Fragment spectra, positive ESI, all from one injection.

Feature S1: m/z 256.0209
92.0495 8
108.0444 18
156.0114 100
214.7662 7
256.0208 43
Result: Tentatively Sulfathiazole, Nc1ccc(S(=O)(=O)Nc2nccs2)cc1 (C9H9N3O2S2, [M+H]+). (p = 0.68). RT = 18.4 min.
Ranked candidates for C9H9N3O2S2 [M+H]+: Sulfathiazole, Nc1ccc(S(=O)(=O)Nc2nccs2)cc1 68% | none of these 32%
Assigned peaks: 92.0495 C6H6N+ | 108.0444 C6H6NO+ | 156.0114 C6H6NO2S+ | 256.0208 precursor

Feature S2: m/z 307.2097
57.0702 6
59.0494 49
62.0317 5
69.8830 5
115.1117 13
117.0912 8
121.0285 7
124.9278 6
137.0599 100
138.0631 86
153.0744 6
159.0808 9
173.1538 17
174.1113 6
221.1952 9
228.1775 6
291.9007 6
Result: Small ions: 117.0912 C6H13O2+, 115.1117 C7H15O+, 59.0494 C3H7O+, 57.0702 C4H9+. RT = 18.5 min

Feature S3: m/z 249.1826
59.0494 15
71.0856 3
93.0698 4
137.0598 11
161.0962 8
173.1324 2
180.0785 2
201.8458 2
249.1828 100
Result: Ion formula probably C14H26NaO2+. This ion alone may not settle the call. RT = 18.7 min

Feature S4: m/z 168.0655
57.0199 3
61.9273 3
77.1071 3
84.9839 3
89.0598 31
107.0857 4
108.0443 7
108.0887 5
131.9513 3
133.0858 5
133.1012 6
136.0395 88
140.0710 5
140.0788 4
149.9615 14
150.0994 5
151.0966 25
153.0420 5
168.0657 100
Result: Likely formula C8H9NO3 ([M+H]+, ion C8H10NO3+). (p = 0.84). RT = 18.7 min.
Assigned peaks: 108.0443 C6H6NO+ (loss of C2H4O2) | 136.0395 C7H6NO2+ (loss of CH4O) | 140.0710 C7H10NO2+ (loss of CO) | 168.0657 precursor

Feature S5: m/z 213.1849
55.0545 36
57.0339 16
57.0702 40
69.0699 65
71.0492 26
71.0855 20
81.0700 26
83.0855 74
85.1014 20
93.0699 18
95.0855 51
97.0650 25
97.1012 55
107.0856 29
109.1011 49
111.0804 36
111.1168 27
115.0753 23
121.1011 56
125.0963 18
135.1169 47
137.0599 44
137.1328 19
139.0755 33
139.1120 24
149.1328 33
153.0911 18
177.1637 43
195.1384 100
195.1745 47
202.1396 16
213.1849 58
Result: Likely formula C13H24O2 ([M+H]+, ion C13H25O2+). (p = 0.82). RT = 18.7 min.
Assigned peaks: 55.0545 C4H7+ | 57.0339 C3H5O+ | 57.0702 C4H9+ | 69.0699 C5H9+ | 71.0492 C4H7O+ | 71.0855 C5H11+ | 81.0700 C6H9+ | 83.0855 C6H11+ | 85.1014 C6H13+ | 93.0699 C7H9+ | 95.0855 C7H11+ | 97.0650 C6H9O+ | 97.1012 C7H13+ | 107.0856 C8H11+ | 109.1011 C8H13+ | 111.0804 C7H11O+ | 111.1168 C8H15+ | 115.0753 C6H11O2+ (loss of C7H14) | 125.0963 C8H13O+ (loss of C5H12O) | 135.1169 C10H15+ (loss of C3H10O2) | 137.1328 C10H17+ (loss of C3H8O2) | 139.1120 C9H15O+ (loss of C4H10O) | 149.1328 C11H17+ (loss of C2H8O2) | 177.1637 C13H21+ (loss of 2 H2O) | 195.1745 C13H23O+ (loss of H2O) | 213.1849 precursor

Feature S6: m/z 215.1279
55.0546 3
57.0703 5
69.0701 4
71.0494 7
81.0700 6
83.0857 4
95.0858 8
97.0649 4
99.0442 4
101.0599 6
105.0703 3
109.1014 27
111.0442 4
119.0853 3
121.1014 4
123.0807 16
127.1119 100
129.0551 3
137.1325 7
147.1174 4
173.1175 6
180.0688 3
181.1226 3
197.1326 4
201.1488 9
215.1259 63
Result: Ranked ion formulas (unconfirmed): C11H19O4+ 0.85. Assuming C11H19O4+: peaks explained: 173.1175 C9H17O3+, 137.1325 C10H17+, 127.1119 C8H15O+, 123.0807 C8H11O+, 121.1014 C9H13+, 109.1014 C8H13+, 101.0599 C5H9O2+, 97.0649 C6H9O+, 95.0858 C7H11+, 81.0700 C6H9+, 71.0494 C4H7O+, 69.0701 C5H9+, 57.0703 C4H9+. RT = 18.8 min

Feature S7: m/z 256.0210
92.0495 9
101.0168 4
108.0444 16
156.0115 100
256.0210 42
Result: Tentatively Sulfathiazole, Nc1ccc(S(=O)(=O)Nc2nccs2)cc1 (C9H9N3O2S2, [M+H]+). (p = 0.68). RT = 18.8 min.
Ranked candidates for C9H9N3O2S2 [M+H]+: Sulfathiazole, Nc1ccc(S(=O)(=O)Nc2nccs2)cc1 68% | none of these 32%
Assigned peaks: 92.0495 C6H6N+ | 108.0444 C6H6NO+ | 156.0115 C6H6NO2S+ | 256.0210 precursor

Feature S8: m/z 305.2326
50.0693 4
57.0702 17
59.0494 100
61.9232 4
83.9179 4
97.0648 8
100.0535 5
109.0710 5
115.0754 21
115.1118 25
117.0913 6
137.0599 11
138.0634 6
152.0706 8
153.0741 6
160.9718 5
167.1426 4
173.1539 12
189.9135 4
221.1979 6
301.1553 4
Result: Likely formula C16H32O5 ([M+H]+, ion C16H33O5+). (p = 0.84). RT = 18.8 min.
Assigned peaks: 57.0702 C4H9+ | 59.0494 C3H7O+ | 97.0648 C6H9O+ | 115.0754 C6H11O2+ | 115.1118 C7H15O+ | 117.0913 C6H13O2+ | 137.0599 C8H9O2+ | 167.1426 C11H19O+ | 173.1539 C10H21O2+

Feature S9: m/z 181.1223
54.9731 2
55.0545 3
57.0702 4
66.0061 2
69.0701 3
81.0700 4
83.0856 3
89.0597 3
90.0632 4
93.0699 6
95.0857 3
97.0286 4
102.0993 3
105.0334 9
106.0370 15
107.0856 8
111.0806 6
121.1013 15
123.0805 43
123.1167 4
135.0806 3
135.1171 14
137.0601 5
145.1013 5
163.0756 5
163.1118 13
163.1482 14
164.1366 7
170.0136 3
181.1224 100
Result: Likely formula C11H16O2 ([M+H]+, ion C11H17O2+). (p = 0.74). RT = 19.1 min.
Assigned peaks: 55.0545 C4H7+ | 57.0702 C4H9+ | 69.0701 C5H9+ | 81.0700 C6H9+ | 83.0856 C6H11+ (loss of C5H6O2) | 93.0699 C7H9+ (loss of C4H8O2) | 95.0857 C7H11+ (loss of C4H6O2) | 97.0286 C5H5O2+ (loss of C6H12) | 107.0856 C8H11+ (loss of C3H6O2) | 111.0806 C7H11O+ (loss of C4H6O) | 121.1013 C9H13+ (loss of C2H4O2) | 123.0805 C8H11O+ (loss of C3H6O) | 123.1167 C9H15+ (loss of C2H2O2) | 135.0806 C9H11O+ (loss of C2H6O) | 135.1171 C10H15+ (loss of CH2O2) | 137.0601 C8H9O2+ (loss of C3H8) | 145.1013 C11H13+ (loss of 2 H2O) | 163.1118 C11H15O+ (loss of H2O) | 181.1224 precursor

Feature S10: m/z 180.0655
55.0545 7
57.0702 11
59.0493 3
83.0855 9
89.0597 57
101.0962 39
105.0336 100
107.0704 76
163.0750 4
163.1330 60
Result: The ion is C9H10NO3+. Some main peaks are unassigned, so the spectrum may be mixed. RT = 19.1 min

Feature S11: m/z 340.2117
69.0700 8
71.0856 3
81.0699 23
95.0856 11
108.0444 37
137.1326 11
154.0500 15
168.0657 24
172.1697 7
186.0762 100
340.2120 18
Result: Likely formula C18H29NO5 ([M+H]+, ion C18H30NO5+). (p = 0.73). RT = 19.2 min.
Assigned peaks: 69.0700 C5H9+ | 81.0699 C6H9+ | 95.0856 C7H11+ | 108.0444 C6H6NO+ | 137.1326 C10H17+ | 154.0500 C7H8NO3+ | 168.0657 C8H10NO3+ | 172.1697 C10H22NO+ | 186.0762 C8H12NO4+ | 340.2120 precursor

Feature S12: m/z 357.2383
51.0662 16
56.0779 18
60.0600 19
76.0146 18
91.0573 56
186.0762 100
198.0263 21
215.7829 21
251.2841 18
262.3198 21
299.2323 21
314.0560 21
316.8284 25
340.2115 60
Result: The ion is C18H33N2O5+. This ion alone may not settle the call. RT = 19.2 min

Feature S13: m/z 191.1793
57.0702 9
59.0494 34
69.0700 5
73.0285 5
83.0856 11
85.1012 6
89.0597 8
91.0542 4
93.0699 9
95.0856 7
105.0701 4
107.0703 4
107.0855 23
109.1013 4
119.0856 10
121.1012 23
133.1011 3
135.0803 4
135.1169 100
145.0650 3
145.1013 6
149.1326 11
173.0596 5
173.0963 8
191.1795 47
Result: The ion is C14H23+. This scan alone may not settle the call. (p = 0.98). RT = 19.3 min.
Ranked candidates for C14H24O [M+H-H2O]+: C=C(C)CC1(O)C2(C)CCC(C2)C1(C)C 7% | 2-methyl-4-(2,6,6-trimethylcyclohexen-1-yl)but-3-en-2-ol, CC1=C(C=CC(C)(C)O)C(C)(C)CCC1 6% | 3,7-dimethyldodeca-1,6,10-trien-3-ol, C=CC(C)(O)CCC=C(C)CCC=CC 3% | none of these 84%
Assigned peaks: 57.0702 C4H9+ | 69.0700 C5H9+ | 83.0856 C6H11+ | 85.1012 C6H13+ | 93.0699 C7H9+ (loss of C7H14) | 95.0856 C7H11+ (loss of C7H12) | 105.0701 C8H9+ (loss of C6H14) | 107.0855 C8H11+ (loss of C6H12) | 109.1013 C8H13+ (loss of C6H10) | 119.0856 C9H11+ (loss of C5H12) | 121.1012 C9H13+ (loss of C5H10) | 135.1169 C10H15+ (loss of C4H8) | 149.1326 C11H17+ (loss of C3H6) | 191.1795 precursor

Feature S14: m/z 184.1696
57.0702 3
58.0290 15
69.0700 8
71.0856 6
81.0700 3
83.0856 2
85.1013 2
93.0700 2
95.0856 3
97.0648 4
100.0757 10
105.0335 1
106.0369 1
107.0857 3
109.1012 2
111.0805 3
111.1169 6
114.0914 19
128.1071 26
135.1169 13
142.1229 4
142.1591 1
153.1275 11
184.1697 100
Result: Likely the lipid FA 10:1 amide of methylamine (C11H21NO, [M+H]+). (p = 0.74). RT = 19.4 min.
Assigned peaks: 57.0702 C4H9+ | 58.0290 C2H4NO+ | 69.0700 C5H9+ | 71.0856 C5H11+ | 81.0700 C6H9+ | 83.0856 C6H11+ | 85.1013 C6H13+ (loss of C5H9NO) | 93.0700 C7H9+ (loss of C4H13NO) | 95.0856 C7H11+ (loss of C4H11NO) | 97.0648 C6H9O+ (loss of C5H13N) | 100.0757 C5H10NO+ (loss of C6H12) | 107.0857 C8H11+ (loss of C3H11NO) | 109.1012 C8H13+ (loss of C3H9NO) | 111.0805 C7H11O+ (loss of C4H11N) | 111.1169 C8H15+ (loss of C3H7NO) | 114.0914 C6H12NO+ (loss of C5H10) | 128.1071 C7H14NO+ (loss of C4H8) | 135.1169 C10H15+ (loss of CH7NO) | 142.1229 C8H16NO+ (loss of C3H6) | 142.1591 C9H20N+ (loss of C2H2O) | 153.1275 C10H17O+ (loss of CH5N) | 184.1697 precursor

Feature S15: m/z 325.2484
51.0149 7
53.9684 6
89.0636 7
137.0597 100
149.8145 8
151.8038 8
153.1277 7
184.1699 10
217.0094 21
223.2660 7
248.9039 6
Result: Likely Dihydrocapsaicin, COc1cc(CNC(=O)CCCCCCC(C)C)ccc1O or a close isomer (C18H29NO3, [M+NH4]+). (p = 0.71). RT = 19.5 min.
Ranked candidates for C18H29NO3 [M+NH4]+: Dihydrocapsaicin, COc1cc(CNC(=O)CCCCCCC(C)C)ccc1O 48% | n-vanillyldecanamide, CCCCCCCCCC(=O)NCc1ccc(O)c(OC)c1 20% | N-[(4-hydroxy-3-methoxyphenyl)methyl]-7-methylnonanamide, CCC(C)CCCCCC(=O)NCc1ccc(O)c(OC)c1 10% | none of these 22%
Assigned peaks: 137.0597 C8H9O2+ | 153.1277 C10H17O+ | 184.1699 C11H22NO+

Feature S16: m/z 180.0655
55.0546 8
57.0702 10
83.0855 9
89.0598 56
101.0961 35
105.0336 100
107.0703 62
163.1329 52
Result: The ion is C9H10NO3+. RT = 19.7 min

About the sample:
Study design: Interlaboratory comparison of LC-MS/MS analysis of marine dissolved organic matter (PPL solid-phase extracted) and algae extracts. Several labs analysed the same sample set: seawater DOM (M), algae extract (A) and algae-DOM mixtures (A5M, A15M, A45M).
Run type: pooled QC
Method: laboratory 24
Study: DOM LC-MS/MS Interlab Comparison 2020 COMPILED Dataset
